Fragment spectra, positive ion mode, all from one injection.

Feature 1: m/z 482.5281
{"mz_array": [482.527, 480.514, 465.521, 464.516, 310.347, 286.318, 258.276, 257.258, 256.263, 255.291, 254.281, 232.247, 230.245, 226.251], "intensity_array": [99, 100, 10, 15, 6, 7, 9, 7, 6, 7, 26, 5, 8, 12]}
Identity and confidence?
Composition C32H68NO+; not identified further. This scan alone may not settle the call. RT 9.7 min.

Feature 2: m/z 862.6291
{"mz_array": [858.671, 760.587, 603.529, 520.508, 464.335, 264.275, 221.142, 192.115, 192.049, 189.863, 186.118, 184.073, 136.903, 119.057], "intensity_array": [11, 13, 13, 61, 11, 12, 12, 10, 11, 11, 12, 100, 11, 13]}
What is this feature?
Fragments: 520.508 C34H66NO2+, 464.335 C27H46NO5+. Tentative composition C50H89NO8P+. (p = 0.58). RT 9.3 min.

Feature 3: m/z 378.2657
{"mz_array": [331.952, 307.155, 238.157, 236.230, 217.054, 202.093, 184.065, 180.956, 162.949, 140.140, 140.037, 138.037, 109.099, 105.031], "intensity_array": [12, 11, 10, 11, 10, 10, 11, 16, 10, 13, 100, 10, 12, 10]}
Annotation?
Peaks explained: 140.037 C3H10NO3S+, 138.037 C7H8NS+. Tentative composition C19H40NO4S+. (p = 0.58). RT 6.6 min.
Candidates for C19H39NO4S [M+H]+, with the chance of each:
- 2-[hexadecanoyl(methyl)amino]ethanesulfonic acid, CCCCCCCCCCCCCCCC(=O)N(C)CCS(=O)(=O)O, p=0.38
- none of these, p=0.62

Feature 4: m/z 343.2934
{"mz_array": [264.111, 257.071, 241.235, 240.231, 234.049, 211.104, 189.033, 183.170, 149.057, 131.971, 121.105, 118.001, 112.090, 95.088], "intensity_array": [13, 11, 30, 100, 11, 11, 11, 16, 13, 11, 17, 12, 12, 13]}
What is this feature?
Tentative composition C19H39N2O3+. Some main peaks are unassigned, so the spectrum may be mixed. RT 4.4 min.

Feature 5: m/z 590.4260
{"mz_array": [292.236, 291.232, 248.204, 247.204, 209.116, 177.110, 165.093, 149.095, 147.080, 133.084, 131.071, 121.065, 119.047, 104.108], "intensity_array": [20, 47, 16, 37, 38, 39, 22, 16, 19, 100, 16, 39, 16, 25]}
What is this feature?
Main product ions: 291.232 C19H31O2+, 147.080 C10H11O+, 131.071 C6H11O3+, 121.065 C8H9O+. Tentative composition C31H60NO9+. Some main peaks are unassigned, so the spectrum may be mixed. RT 6.7 min.

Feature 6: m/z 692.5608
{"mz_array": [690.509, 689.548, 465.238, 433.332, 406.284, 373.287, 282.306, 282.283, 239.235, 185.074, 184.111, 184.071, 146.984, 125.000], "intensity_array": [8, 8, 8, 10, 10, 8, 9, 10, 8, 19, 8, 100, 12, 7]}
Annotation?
Fragments: 146.984 C4H4O4P+, 125.000 C2H6O4P+. Composition C38H79NO7P+; not identified further. RT 10.6 min.

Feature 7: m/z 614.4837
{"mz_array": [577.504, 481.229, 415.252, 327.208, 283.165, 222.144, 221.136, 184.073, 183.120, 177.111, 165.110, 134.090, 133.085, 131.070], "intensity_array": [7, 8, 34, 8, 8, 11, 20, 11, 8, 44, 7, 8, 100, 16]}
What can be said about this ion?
Fragments: 415.252 C18H39O10+, 133.085 C6H13O3+, 131.070 C6H11O3+. Ion C31H68NO10+, likely [M+NH4]+ of C31H64O10; structure open. (p = 0.75). RT 7.1 min.
Candidates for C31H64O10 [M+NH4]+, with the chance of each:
- CCCCCCCCCCCCCOCCOCCOCCOCCOCCOCCOCCOCCOCCO, p=0.32
- CC(C)CCCCCCCCCCOCCOCCOCCOCCOCCOCCOCCOCCOCCO, p=0.06
- none of these, p=0.62

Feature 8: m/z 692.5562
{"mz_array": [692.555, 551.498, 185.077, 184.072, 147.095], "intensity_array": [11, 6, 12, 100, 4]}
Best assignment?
Tentative composition C38H79NO7P+. RT 6.9 min.

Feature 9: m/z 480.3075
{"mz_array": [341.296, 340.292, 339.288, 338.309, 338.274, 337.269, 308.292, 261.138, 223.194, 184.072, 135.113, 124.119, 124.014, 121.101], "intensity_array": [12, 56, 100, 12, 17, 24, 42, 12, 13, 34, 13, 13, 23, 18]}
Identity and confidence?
Precursor loses C2H8NO4P to 339.288. Tentative composition C23H47NO7P+. RT 5.6 min.

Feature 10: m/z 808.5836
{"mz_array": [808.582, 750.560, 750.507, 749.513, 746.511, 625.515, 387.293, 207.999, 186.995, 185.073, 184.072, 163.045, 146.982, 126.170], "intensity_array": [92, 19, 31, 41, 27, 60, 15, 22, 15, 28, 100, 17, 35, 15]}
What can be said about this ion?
Precursor loses C3H9N to 749.513. Fragment formulas: 749.513 C43H74O8P+, 625.515 C34H74O7P+. Probably PC 38:5, C46H82NO8P, as [M+H]+. (p = 0.75). RT 11.5 min.

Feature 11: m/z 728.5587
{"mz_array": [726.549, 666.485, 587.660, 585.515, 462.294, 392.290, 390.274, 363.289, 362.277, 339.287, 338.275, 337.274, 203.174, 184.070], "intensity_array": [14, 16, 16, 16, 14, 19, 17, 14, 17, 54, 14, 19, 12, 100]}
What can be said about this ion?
Fragment formulas: 666.485 C38H69NO6P+, 363.289 C23H39O3+, 337.274 C21H37O3+. Tentative composition C41H79NO7P+. RT 6.9 min.

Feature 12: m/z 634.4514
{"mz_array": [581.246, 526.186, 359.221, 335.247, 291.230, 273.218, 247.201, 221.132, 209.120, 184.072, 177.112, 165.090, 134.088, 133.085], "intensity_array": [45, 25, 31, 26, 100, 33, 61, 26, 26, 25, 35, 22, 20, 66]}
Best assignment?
Main product ions: 221.132 C17H17+, 177.112 C8H17O4+, 133.085 C6H13O3+. Composition C33H64NO10+; not identified further. RT 6.7 min.

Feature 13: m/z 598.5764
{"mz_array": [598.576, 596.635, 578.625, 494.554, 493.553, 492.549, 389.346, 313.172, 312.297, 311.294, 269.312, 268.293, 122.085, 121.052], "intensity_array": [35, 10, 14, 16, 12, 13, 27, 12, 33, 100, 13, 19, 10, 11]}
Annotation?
Fragments: 492.549 C34H70N+, 311.294 C20H39O2+. Tentative composition C37H76NO4+. RT 12.3 min.

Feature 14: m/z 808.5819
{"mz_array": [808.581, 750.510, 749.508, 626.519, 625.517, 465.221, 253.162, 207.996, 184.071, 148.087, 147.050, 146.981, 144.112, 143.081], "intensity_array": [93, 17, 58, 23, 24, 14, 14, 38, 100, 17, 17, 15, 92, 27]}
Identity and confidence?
Precursor loses C3H9N to 749.508. Main product ions: 749.508 C41H75NaO8P+, 146.981 C2H5NaO4P+. Tentative composition C44H84NNaO8P+. RT 11.0 min.

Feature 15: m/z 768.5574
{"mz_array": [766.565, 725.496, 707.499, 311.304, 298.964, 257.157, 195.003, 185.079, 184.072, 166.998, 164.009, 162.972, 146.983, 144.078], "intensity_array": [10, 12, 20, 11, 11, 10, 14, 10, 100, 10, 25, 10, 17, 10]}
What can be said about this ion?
Peaks explained: 707.499 C41H72O7P+, 146.983 C4H4O4P+. Ion C43H79NO8P+, likely [M+H]+ of C43H78NO8P; structure open. (p = 0.75). RT 12.7 min.

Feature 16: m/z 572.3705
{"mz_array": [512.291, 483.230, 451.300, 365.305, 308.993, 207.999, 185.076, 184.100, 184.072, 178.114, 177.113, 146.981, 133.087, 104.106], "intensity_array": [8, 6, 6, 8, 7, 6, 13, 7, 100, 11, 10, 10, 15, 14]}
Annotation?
Fragment formulas: 365.305 C23H41O3+, 104.106 C5H14NO+. Ion C30H55NO7P+, likely [M+H]+ of C30H54NO7P; structure open. RT 6.5 min.

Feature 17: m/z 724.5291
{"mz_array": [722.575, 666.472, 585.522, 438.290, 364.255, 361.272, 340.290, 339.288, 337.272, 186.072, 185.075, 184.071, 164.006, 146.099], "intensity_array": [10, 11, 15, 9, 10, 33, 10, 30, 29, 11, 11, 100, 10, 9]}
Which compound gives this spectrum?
Fragment formulas: 585.522 C39H69O3+, 361.272 C23H37O3+, 337.272 C21H37O3+. Tentative composition C41H75NO7P+. RT 7.7 min.

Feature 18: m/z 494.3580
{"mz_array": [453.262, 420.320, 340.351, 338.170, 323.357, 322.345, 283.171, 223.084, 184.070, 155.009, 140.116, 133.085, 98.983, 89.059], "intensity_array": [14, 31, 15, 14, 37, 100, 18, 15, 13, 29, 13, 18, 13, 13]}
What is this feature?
Tentative composition C25H53NO6P+. This scan alone may not settle the call. RT 7.5 min.

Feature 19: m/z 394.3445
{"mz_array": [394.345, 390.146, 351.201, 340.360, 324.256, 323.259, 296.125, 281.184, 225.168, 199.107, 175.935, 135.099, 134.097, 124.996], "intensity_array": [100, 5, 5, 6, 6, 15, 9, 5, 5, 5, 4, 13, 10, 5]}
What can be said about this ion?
Tentative composition C28H44N+. This spectrum alone may not be enough to confirm it. RT 9.8 min.

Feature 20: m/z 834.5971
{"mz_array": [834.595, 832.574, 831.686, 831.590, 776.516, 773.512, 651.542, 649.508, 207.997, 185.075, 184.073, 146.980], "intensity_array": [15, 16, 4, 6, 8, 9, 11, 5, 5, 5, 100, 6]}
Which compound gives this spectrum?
Probably PC 40:6, C48H84NO8P, as [M+H]+. (p = 0.75). RT 10.0 min.

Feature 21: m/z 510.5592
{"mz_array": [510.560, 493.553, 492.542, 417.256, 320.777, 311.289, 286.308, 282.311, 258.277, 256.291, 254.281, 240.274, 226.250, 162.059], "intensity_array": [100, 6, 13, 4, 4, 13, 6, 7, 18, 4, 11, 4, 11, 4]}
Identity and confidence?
Tentative composition C34H72NO+. This spectrum alone may not be enough to confirm it. RT 10.0 min.

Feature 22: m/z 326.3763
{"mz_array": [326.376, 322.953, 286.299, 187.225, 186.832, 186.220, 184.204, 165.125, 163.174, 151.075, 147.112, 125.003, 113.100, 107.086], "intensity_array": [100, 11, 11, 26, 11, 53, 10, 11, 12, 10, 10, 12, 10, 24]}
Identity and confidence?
Tentative composition C22H48N+. RT 7.1 min.

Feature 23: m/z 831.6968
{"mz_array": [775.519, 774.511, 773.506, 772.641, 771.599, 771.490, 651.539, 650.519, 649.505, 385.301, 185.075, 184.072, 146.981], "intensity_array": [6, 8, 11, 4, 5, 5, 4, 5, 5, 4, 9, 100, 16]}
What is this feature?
Tentative composition C47H96N2O7P+. (p = 0.75). RT 9.8 min.

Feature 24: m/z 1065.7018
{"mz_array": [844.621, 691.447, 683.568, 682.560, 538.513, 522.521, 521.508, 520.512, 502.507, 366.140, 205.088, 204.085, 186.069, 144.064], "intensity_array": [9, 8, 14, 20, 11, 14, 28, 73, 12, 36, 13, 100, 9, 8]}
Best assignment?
Main product ions: 691.447 C32H67O15+, 682.560 C40H76NO7+, 366.140 C14H24NO10+. Ion C54H101N2O18+, likely [M+H]+ of C54H100N2O18; structure open. RT 9.2 min.

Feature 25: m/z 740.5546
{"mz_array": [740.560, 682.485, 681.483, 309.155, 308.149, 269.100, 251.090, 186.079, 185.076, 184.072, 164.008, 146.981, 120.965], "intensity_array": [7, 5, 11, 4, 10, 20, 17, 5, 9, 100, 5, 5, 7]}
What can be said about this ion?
Precursor loses C3H9N to 681.483. Tentative composition C42H79NO7P+. RT 10.2 min.

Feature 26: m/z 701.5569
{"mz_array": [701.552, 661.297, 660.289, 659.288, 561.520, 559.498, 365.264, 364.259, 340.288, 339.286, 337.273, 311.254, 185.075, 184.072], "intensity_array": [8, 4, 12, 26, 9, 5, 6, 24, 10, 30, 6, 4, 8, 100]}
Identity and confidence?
Ion C39H78N2O6P+, likely [M+H]+ of C39H77N2O6P; structure open. (p = 0.86). RT 7.8 min.

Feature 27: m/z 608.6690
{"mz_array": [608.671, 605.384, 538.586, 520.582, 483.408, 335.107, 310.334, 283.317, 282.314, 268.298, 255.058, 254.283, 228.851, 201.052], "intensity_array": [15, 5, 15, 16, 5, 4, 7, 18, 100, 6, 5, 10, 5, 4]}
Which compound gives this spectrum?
Peaks explained: 520.582 C36H74N+, 282.314 C19H40N+. Tentative composition C41H86NO+. (p = 0.58). RT 12.8 min.

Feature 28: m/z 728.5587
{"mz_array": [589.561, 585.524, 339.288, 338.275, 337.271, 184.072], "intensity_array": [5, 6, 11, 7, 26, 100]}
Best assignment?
Composition C41H79NO7P+; not identified further. RT 8.4 min.

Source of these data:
Organism: Homo sapiens
Instrument: maXis
Preparation in this study: Sputum metabolites extracted with ethyl acetate and methanol; LC-MS/MS on a maXis qTOF; molecular networking in GNPS.
Clinical group: cystic fibrosis
Material: sputum
Project: Rapid Response CF94
